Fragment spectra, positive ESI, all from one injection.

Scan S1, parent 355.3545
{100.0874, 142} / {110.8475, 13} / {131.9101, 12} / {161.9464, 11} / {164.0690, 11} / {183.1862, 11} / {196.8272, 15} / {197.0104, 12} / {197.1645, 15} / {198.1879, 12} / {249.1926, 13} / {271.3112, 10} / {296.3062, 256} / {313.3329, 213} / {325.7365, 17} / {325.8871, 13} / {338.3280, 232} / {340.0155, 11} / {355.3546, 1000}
Neutral losses: NH3 to 338.3280. Ion C19H43N6+, likely [M+H]+ of C19H42N6; structure open. It comes off at 347 s.

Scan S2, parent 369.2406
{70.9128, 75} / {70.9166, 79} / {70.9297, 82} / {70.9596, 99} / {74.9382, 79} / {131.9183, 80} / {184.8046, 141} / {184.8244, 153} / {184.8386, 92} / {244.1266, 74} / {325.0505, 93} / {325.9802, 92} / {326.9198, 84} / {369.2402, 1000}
Ion formula C22H34NaO3+; adduct and structure open. Another ion of the same compound would help confirm this. It comes off at 277 s.

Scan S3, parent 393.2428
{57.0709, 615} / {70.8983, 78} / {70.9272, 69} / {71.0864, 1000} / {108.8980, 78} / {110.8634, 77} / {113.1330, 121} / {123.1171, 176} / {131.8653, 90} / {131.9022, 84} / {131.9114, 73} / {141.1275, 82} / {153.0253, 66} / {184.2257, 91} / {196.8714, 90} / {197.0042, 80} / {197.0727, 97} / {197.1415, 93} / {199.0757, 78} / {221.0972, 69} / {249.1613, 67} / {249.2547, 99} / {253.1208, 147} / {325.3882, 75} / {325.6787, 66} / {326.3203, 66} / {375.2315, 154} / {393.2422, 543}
Fragments with one fitting formula: 123.1171 C9H15+, 113.1330 C8H17+. It comes off at 336 s.

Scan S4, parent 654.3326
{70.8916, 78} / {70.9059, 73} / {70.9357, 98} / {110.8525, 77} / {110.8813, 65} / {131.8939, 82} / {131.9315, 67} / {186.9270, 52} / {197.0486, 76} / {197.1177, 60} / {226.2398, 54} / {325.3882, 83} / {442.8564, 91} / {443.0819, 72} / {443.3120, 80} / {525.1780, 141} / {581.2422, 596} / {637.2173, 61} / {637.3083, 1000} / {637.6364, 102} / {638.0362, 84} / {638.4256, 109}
Neutral losses: NH3 to 637.3083. Tentatively CC(C)(C)c1ccc(OP2(=O)OCC3(CO2)COP(=O)(Oc2ccc(C(C)(C)C)cc2C(C)(C)C)OC3)c(C(C)(C)C)c1 (C33H50O8P2, [M+NH4]+). A better scan would help confirm this. It comes off at 389 s.
Structure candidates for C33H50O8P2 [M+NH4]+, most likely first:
- CC(C)(C)c1ccc(OP2(=O)OCC3(CO2)COP(=O)(Oc2ccc(C(C)(C)C)cc2C(C)(C)C)OC3)c(C(C)(C)C)c1: 0.58
- something else: 0.42

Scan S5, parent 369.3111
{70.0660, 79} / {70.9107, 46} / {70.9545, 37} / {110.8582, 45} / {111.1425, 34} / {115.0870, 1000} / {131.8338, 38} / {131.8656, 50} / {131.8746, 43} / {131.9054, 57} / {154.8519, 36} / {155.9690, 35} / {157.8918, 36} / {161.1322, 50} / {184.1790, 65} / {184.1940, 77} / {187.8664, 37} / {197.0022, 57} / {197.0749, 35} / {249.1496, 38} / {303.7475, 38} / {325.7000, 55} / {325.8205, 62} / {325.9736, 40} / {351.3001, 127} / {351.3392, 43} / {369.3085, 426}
Ion C21H41N2O3+, likely [M+H]+ of C21H40N2O3; structure open. It comes off at 375 s.

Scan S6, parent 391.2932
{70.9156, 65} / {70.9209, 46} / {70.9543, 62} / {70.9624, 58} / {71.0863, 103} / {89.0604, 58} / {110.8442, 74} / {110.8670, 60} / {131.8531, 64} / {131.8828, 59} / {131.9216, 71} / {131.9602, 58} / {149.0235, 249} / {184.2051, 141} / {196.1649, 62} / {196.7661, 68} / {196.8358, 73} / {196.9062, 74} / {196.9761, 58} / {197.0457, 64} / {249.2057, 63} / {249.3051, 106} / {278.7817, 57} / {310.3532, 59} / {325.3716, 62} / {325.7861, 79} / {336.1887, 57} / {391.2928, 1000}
Best ion formula, uncertain: C21H40N2NaO3+. Another ion of the same compound would help confirm this. It comes off at 379 s.

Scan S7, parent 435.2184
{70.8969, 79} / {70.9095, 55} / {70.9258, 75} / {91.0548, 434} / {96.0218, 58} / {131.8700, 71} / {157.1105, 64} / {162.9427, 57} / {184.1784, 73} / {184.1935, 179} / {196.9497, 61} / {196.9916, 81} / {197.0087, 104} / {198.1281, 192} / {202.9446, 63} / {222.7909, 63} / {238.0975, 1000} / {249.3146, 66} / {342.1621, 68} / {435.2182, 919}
Best ion formula, uncertain: C28H27N4O+. It comes off at 312 s.

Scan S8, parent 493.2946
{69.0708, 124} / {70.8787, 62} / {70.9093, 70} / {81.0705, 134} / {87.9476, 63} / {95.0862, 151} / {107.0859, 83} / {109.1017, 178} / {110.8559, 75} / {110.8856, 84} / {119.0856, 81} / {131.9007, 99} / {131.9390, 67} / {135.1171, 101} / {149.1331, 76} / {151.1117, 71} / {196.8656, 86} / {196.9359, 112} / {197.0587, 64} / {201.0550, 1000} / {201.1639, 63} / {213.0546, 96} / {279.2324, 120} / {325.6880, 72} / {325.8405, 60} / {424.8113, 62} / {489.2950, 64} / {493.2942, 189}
Fragments with one fitting formula: 149.1331 C11H17+, 135.1171 C10H15+, 119.0856 C9H11+, 109.1017 C8H13+, 107.0859 C8H11+, 95.0862 C7H11+, 81.0705 C6H9+. Tentative formulas, best first: C31H41O5+ 0.25. It comes off at 366 s.

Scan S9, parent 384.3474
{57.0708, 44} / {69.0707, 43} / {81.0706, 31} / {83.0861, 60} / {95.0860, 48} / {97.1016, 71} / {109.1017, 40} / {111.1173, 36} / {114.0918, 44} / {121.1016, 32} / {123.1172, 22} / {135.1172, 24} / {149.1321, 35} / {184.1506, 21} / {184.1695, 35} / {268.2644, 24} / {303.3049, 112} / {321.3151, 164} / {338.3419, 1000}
Ion formula C23H46NO3+; adduct and structure open. It comes off at 327 s.

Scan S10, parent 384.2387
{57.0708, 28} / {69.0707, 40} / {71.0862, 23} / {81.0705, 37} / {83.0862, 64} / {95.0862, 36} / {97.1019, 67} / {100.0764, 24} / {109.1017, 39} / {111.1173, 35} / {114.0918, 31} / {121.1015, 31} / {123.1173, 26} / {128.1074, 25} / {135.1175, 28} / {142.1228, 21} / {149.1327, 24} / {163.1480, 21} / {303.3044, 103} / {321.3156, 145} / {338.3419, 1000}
Best ion formula, uncertain: C20H34NO6+. This spectrum alone may not be enough to confirm it. Some main peaks are unassigned, so the spectrum may be mixed. It comes off at 318 s.

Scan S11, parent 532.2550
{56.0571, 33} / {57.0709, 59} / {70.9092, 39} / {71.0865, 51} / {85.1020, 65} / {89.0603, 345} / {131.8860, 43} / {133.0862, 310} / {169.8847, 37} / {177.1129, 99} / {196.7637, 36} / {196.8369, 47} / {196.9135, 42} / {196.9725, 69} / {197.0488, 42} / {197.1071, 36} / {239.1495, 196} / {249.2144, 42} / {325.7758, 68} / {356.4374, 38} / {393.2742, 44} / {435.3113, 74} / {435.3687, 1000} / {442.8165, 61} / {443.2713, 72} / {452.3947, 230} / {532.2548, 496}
Fragments with one fitting formula: 133.0862 C6H13O3+, 89.0603 C4H9O2+, 85.1020 C6H13+. It comes off at 403 s.

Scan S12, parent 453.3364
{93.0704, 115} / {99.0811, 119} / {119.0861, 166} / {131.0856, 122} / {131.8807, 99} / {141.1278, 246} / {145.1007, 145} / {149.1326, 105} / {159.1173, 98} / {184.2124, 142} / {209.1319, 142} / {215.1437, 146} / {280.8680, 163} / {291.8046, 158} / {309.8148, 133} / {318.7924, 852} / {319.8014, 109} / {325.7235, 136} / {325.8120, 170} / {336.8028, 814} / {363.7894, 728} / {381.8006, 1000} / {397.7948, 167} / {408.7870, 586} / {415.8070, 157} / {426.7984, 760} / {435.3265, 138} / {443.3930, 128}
Neutral losses: H2O to 435.3265. Best ion formula, uncertain: C30H45O3+. This spectrum alone may not be enough to confirm it. Some main peaks are unassigned, so the spectrum may be mixed. It comes off at 350 s.

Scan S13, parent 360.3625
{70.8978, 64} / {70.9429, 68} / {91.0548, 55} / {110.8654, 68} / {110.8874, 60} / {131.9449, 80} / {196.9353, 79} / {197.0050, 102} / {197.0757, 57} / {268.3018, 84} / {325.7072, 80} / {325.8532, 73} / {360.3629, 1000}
Best ion formula, uncertain: C25H46N+. It comes off at 400 s.

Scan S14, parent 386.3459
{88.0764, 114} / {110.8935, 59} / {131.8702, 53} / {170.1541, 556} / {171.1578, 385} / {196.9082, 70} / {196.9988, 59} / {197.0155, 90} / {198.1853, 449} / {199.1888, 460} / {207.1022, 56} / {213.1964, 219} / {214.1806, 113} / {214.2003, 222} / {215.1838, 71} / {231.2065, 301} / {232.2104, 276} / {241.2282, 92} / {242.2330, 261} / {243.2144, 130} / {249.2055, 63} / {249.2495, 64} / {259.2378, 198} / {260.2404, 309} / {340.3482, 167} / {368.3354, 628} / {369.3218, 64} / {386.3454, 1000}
Neutral losses: NH3 to 369.3218, H2O to 368.3354. Best ion formula, uncertain: C22H45N2O3+. The selected precursor is its M+1 isotope peak. It comes off at 291 s.

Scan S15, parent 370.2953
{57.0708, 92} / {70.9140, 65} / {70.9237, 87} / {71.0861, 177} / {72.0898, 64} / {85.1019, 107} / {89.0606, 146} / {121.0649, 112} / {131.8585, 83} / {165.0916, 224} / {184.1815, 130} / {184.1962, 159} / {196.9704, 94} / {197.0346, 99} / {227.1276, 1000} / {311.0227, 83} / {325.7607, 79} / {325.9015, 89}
Ion formula C21H40NO4+; adduct and structure open. It comes off at 340 s.

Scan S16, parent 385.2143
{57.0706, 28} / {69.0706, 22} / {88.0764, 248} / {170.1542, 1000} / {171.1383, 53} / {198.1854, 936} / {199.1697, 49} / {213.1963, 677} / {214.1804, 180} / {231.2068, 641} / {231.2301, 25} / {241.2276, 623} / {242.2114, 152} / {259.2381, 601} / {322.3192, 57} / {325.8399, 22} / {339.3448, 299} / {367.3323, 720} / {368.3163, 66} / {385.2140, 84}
Ion formula C22H34KO3+; adduct and structure open. Another ion of the same compound would help confirm this. Some main peaks are unassigned, so the spectrum may be mixed. It comes off at 293 s.

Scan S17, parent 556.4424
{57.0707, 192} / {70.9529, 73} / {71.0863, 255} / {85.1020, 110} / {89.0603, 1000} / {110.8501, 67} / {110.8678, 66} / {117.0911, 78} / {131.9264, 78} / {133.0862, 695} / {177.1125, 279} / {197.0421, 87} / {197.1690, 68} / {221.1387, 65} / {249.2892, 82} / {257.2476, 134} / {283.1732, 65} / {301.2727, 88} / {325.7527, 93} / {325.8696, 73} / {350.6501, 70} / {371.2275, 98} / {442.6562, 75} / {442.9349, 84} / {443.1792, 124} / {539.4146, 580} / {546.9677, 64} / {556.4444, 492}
Tentatively Octaethylene glycol monododecyl ether, CCCCCCCCCCCCOCCOCCOCCOCCOCCOCCOCCOCCO or a related isomer (C28H58O9, [M+NH4]+). Class: Organooxygen compounds. It comes off at 406 s.
Structure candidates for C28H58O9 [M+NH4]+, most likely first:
- Octaethylene glycol monododecyl ether, CCCCCCCCCCCCOCCOCCOCCOCCOCCOCCOCCOCCO: 0.61
- CC(C)CC(C)CC(CC(C)C)OCCOCCOCCOCCOCCOCCOCCOCCO: 0.03
- something else: 0.36

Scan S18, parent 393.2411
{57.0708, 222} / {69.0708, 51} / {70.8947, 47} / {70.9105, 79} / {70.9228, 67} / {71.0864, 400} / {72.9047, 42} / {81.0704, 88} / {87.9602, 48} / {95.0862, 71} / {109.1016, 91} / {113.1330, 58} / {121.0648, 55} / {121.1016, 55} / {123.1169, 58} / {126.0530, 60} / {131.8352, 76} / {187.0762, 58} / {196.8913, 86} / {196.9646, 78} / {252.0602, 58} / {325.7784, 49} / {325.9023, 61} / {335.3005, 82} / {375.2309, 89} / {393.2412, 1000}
Neutral losses: H2O to 375.2309. Tentatively the lipid LPA 16:0 (C19H39O7P, [M+H-H2O]+). It comes off at 291 s.

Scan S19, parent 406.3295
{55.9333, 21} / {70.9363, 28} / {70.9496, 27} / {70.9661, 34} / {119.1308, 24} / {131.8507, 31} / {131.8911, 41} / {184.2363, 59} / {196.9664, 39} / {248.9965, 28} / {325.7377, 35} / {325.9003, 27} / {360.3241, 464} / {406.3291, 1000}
Ion formula C23H45NNaO3+; adduct and structure open. Another ion of the same compound would help confirm this. It comes off at 308 s.

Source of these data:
Species: Halapricum desulfurican
Acquired on: Q Exactive
Material: archaeal cells, intact polar lipids
Strain: HSR12-1
Title: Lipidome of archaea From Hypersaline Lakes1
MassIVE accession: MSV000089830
